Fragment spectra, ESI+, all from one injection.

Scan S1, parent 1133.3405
1039.2963 | 999 "C64H47O14+ (loss of C6H6O)"; 359.0911 | 724 "C22H15O5+"; 215.0702 | 470 "C13H11O3+"; 453.1336 | 337 "C28H21O6+"; 945.2514 | 328 "C58H41O13+ (loss of C12H12O2)"; 691.1960 | 277 "C43H31O9+"; 347.0911 | 261 "C21H15O5+"; 107.0494 | 236 "C7H7O+"; 599.1714 | 233; 229.0859 | 218 "C14H13O3+"
439.1166 | 137 "C27H19O6+"; 1021.2741 | 134; 785.2352 | 122; 199.0756 | 120 "C13H11O2+"; 477.1326 | 117 "C30H21O6+"; 1133.3262 | 109 "precursor"; 851.2065 | 82 "C59H31O7+"; 587.1752 | 77; 211.0742 | 67; 811.2089 | 67 "C57H31O6+"
435.1206 | 66; 505.1269 | 66 "C31H21O7+"; 227.0705 | 65 "C14H11O3+"; 346.0851 | 61; 1027.3082 | 60 "C67H47O11+ (loss of C3H6O4)"; 915.2321 | 59 "C53H39O15+"; 597.1543 | 54; 343.0958 | 51 "C22H15O4+"; 331.0978 | 50 "C21H15O4+"; 265.0497 | 45 "C16H9O4+"
345.0761 | 42 "C21H13O5+"; 705.2150 | 42; 463.1212 | 41; 371.0959 | 39; 619.4899 | 39; 177.8778 | 38
Ion C70H53O15+, likely [M+H]+ of C70H52O15; structure open. Class: 2-arylbenzofuran flavonoids. Eluted at 325 s.

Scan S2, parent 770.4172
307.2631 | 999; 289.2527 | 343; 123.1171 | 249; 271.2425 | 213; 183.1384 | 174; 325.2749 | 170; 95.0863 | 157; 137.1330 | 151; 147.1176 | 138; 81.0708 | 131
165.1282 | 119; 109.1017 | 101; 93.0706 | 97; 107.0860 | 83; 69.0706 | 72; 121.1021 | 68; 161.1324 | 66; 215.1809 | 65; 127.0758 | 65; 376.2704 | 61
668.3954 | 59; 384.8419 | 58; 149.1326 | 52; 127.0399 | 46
Fragments with one fitting formula: 165.1282 C11H17O+, 161.1324 C12H17+, 149.1326 C11H17+, 147.1176 C11H15+, 137.1330 C10H17+, 127.0758 C7H11O2+, 123.1171 C9H15+, 121.1021 C9H13+, 109.1017 C8H13+, 107.0860 C8H11+, 95.0863 C7H11+, 93.0706 C7H9+, 81.0708 C6H9+, 69.0706 C5H9+. Eluted at 326 s.

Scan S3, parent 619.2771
456.2128 | 999 "C24H30N3O6+ (loss of C9H9NO2)"; 426.2021 | 677 "C23H28N3O5+ (loss of C10H11NO3)"; 619.2761 | 291 "precursor"; 382.2123 | 225 "C22H28N3O3+"; 482.1922 | 128 "C25H28N3O7+ (loss of C8H11NO)"; 589.2659 | 85 "C32H37N4O7+ (loss of CH2O)"; 452.1813 | 67 "C24H26N3O6+ (loss of C9H13NO2)"; 164.0706 | 22
Best ion formula, uncertain: C33H39N4O8+. A better scan would help confirm this. Eluted at 326 s.

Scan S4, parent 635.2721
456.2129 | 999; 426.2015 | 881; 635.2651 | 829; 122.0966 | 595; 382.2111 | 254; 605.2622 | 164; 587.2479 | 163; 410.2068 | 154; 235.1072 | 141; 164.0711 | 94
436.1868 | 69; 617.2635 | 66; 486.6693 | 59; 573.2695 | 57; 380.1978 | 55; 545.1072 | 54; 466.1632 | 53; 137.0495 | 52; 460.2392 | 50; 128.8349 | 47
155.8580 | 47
Losses from the precursor: CH2O to 605.2622. Fragments with one fitting formula: 122.0966 C8H12N+. Tentative formulas, best first: C33H39N4O9+ (85% of fragment height). Eluted at 326 s.

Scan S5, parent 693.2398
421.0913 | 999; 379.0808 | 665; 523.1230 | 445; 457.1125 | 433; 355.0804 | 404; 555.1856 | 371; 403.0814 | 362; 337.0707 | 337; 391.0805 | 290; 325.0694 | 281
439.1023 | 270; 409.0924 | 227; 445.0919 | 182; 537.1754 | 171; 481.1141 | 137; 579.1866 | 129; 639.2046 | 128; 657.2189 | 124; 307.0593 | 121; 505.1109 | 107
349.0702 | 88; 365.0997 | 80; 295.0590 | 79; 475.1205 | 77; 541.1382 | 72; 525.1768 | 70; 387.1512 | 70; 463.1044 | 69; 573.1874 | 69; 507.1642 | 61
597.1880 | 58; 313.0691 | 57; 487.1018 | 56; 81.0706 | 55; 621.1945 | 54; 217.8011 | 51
Losses from the precursor: 2 H2O to 657.2189. Fragments with one fitting formula: 81.0706 C6H9+. Eluted at 326 s.

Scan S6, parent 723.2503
451.1019 | 999; 409.0923 | 542 "C22H17O8+"; 553.1349 | 488; 487.1232 | 460 "C24H23O11+"; 433.0916 | 387; 385.0906 | 370 "C20H17O8+"; 585.1979 | 365 "C30H33O12+ (loss of C4H10O5)"; 367.0817 | 354 "C20H15O7+"; 421.0931 | 299; 355.0803 | 272 "C19H15O7+"
469.1117 | 259 "C24H21O10+"; 511.1218 | 221; 567.1843 | 221; 669.2213 | 166 "C34H37O14+ (loss of 3 H2O)"; 535.1246 | 137; 439.1024 | 134 "C23H19O9+"; 505.1347 | 111 "C24H25O12+"; 475.1043 | 111; 687.2301 | 104 "C34H39O15+ (loss of 2 H2O)"; 379.0834 | 102 "C21H15O7+"
529.1362 | 101 "C26H25O12+ (loss of C8H18O5)"; 571.1487 | 80; 517.1150 | 78; 651.2109 | 61 "C34H35O13+ (loss of H8O4)"; 555.1866 | 58 "C29H31O11+ (loss of C5H12O6)"; 405.1004 | 58; 609.1967 | 57 "C32H33O12+ (loss of C2H10O5)"; 337.0705 | 48 "C19H13O6+"; 81.0703 | 45 "C6H9+"; 539.8131 | 44
343.0808 | 42 "C18H15O7+"; 171.1432 | 37; 89.9923 | 33; 53.0595 | 31; 52.9035 | 29
Best ion formula, uncertain: C34H43O17+. This ion alone may not settle the call. Eluted at 326 s.

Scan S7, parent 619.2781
456.2129 | 999 "C24H30N3O6+ (loss of C9H9NO2)"; 426.2021 | 659 "C23H28N3O5+ (loss of C10H11NO3)"; 619.2761 | 307 "precursor"; 382.2124 | 205 "C22H28N3O3+"; 482.1920 | 123 "C25H28N3O7+ (loss of C8H11NO)"; 589.2650 | 81 "C32H37N4O7+ (loss of CH2O)"; 452.1816 | 65 "C24H26N3O6+ (loss of C9H13NO2)"
Best ion formula, uncertain: C33H39N4O8+. A better scan would help confirm this. Eluted at 327 s.

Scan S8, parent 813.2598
451.1023 | 999 "C24H19O9+"; 107.0494 | 545 "C7H7O+"; 409.0910 | 478 "C22H17O8+"; 385.0910 | 398 "C20H17O8+"; 553.1336 | 396 "C28H25O12+"; 367.0808 | 320 "C20H15O7+"; 487.1226 | 289 "C24H23O11+"; 675.2083 | 258 "C36H35O13+ (loss of C4H10O5)"; 433.0907 | 229 "C24H17O8+"; 189.0908 | 191 "C12H13O2+"
505.1343 | 190 "C24H25O12+"; 161.0963 | 188 "C11H13O+"; 421.0934 | 156 "C23H17O8+"; 511.1233 | 146 "C26H23O11+"; 535.1218 | 145 "C28H23O11+"; 469.1120 | 115 "C24H21O10+"; 475.1017 | 113 "C26H19O9+"; 657.1918 | 108; 571.1440 | 106 "C28H27O13+"; 355.0811 | 102 "C19H15O7+"
343.0819 | 96 "C18H15O7+"; 337.0701 | 79 "C19H13O6+"; 529.1326 | 75 "C26H25O12+"; 83.0495 | 70 "C5H7O+"; 391.0806 | 61 "C22H15O7+"; 415.0858 | 54 "C17H19O12+"; 517.1149 | 51 "C28H21O10+"; 405.0964 | 48 "C23H17O7+"; 379.0830 | 46 "C21H15O7+"; 439.1027 | 46 "C23H19O9+"
403.0822 | 40 "C23H15O7+"; 95.0495 | 40; 395.1104 | 40; 806.4730 | 39; 638.2944 | 38; 530.6290 | 37
Ion C40H45O18+, likely [M+H]+ of C40H44O18; structure open. A better scan would help confirm this. Eluted at 327 s.

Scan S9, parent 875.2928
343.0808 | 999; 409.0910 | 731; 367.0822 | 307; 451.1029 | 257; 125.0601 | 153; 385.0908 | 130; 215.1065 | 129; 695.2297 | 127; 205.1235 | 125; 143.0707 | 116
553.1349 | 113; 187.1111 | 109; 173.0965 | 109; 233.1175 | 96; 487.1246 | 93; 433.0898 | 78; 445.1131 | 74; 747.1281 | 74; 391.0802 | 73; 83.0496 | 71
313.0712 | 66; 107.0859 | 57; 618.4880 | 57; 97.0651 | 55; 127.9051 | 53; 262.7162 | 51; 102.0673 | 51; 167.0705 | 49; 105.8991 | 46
Losses from the precursor: C6H12O6 to 695.2297. Fragments with one fitting formula: 143.0707 C7H11O3+, 125.0601 C7H9O2+, 107.0859 C8H11+, 97.0651 C6H9O+, 83.0496 C5H7O+. Eluted at 327 s.

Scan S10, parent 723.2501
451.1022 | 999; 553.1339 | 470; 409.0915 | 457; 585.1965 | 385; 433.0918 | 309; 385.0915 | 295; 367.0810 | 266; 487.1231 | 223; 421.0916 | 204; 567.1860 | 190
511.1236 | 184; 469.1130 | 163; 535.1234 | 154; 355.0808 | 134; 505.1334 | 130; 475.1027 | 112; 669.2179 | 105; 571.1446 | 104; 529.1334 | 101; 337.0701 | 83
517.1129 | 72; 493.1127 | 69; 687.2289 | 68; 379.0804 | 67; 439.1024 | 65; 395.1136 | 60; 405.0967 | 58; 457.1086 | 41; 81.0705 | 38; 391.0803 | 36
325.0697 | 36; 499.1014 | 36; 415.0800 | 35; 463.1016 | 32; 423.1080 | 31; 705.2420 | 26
Best ion formula, uncertain: C34H43O17+. This ion alone may not settle the call. Much of the strong signal is not assigned to this ion. Eluted at 327 s.

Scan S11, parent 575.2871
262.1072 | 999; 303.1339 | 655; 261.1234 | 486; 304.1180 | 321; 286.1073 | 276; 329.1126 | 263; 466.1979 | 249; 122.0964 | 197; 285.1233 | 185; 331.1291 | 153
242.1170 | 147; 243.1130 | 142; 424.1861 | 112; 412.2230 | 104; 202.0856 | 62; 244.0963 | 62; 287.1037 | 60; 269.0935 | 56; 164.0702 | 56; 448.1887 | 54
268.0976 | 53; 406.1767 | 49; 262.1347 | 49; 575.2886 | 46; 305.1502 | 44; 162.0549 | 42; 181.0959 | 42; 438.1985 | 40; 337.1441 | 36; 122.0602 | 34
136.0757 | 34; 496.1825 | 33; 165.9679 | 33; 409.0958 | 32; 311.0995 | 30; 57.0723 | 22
Best ion formula, uncertain: C31H43O10+. A better scan would help confirm this. Much of the strong signal is not assigned to this ion. Eluted at 328 s.

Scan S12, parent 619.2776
456.2128 | 999 "C24H30N3O6+ (loss of C9H9NO2)"; 426.2020 | 665 "C23H28N3O5+ (loss of C10H11NO3)"; 619.2762 | 313 "precursor"; 382.2123 | 215 "C22H28N3O3+"; 482.1919 | 135 "C25H28N3O7+ (loss of C8H11NO)"; 589.2650 | 79 "C32H37N4O7+ (loss of CH2O)"; 452.1818 | 65 "C24H26N3O6+ (loss of C9H13NO2)"
Best ion formula, uncertain: C33H39N4O8+. A better scan would help confirm this. Eluted at 328 s.

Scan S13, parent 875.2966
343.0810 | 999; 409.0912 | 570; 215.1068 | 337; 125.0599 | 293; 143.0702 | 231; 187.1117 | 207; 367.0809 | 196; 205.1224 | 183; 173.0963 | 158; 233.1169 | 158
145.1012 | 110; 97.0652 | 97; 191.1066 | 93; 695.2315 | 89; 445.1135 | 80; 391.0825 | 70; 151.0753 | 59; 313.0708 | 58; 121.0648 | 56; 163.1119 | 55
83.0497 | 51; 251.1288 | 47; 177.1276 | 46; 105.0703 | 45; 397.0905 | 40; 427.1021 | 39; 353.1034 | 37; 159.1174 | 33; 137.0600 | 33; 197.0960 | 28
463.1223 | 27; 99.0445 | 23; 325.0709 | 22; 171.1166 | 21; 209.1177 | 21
Fragments with one fitting formula: 145.1012 C11H13+, 125.0599 C7H9O2+, 97.0652 C6H9O+, 83.0497 C5H7O+. Eluted at 328 s.

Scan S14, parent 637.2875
468.1762 | 999 "C24H26N3O7+ (loss of C9H15NO2)"; 456.2128 | 684 "C24H30N3O6+ (loss of C9H11NO3)"; 398.1709 | 451 "C21H24N3O5+"; 305.1133 | 390 "C15H17N2O5+"; 619.2754 | 345 "C33H39N4O8+ (loss of H2O)"; 422.1716 | 233 "C23H24N3O5+"; 235.1077 | 202 "C12H15N2O3+"; 450.1650 | 142 "C24H24N3O6+ (loss of C9H17NO3)"; 482.1903 | 104 "C25H28N3O7+ (loss of C8H13NO2)"; 637.2821 | 99 "precursor"
591.2841 | 82 "C32H39N4O7+ (loss of CH2O2)"; 474.2224 | 65 "C24H32N3O7+ (loss of C9H9NO2)"; 470.2309 | 64; 589.2678 | 46 "C32H37N4O7+ (loss of CH4O2)"; 426.2038 | 45 "C23H28N3O5+"; 347.1222 | 37; 122.0969 | 33; 318.1190 | 29; 329.1101 | 28; 380.1602 | 28
164.0704 | 28; 261.0875 | 27; 331.0920 | 25; 412.2246 | 23; 319.1221 | 21; 432.1599 | 21
Ion C33H41N4O9+, likely [M+H]+ of C33H40N4O9; structure open. A better scan would help confirm this. Eluted at 328 s.

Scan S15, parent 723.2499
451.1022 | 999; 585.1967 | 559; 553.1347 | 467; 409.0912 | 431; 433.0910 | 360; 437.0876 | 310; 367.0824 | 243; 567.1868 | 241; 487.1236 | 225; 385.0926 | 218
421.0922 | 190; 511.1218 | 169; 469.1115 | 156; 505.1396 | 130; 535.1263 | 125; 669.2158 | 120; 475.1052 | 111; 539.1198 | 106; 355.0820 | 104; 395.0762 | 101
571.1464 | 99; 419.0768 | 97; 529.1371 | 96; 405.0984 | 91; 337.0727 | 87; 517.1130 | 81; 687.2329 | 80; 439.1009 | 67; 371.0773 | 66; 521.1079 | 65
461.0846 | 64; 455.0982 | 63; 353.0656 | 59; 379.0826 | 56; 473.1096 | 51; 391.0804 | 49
Best ion formula, uncertain: C34H43O17+. This ion alone may not settle the call. Eluted at 329 s.

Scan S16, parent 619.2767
456.2125 | 999 "C24H30N3O6+ (loss of C9H9NO2)"; 426.2021 | 602 "C23H28N3O5+ (loss of C10H11NO3)"; 619.2770 | 305 "precursor"; 382.2119 | 185 "C22H28N3O3+"; 482.1933 | 124 "C25H28N3O7+ (loss of C8H11NO)"; 589.2636 | 80 "C32H37N4O7+ (loss of CH2O)"; 452.1800 | 70 "C24H26N3O6+ (loss of C9H13NO2)"; 426.2600 | 28; 164.0704 | 25
Best ion formula, uncertain: C33H39N4O8+. A better scan would help confirm this. Eluted at 329 s.

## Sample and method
Organism or sample type: Welwitschia mirabilis
MS platform: Orbitrap Fusion
Material: leaf
Setting: botanical garden, adult live plants
Title: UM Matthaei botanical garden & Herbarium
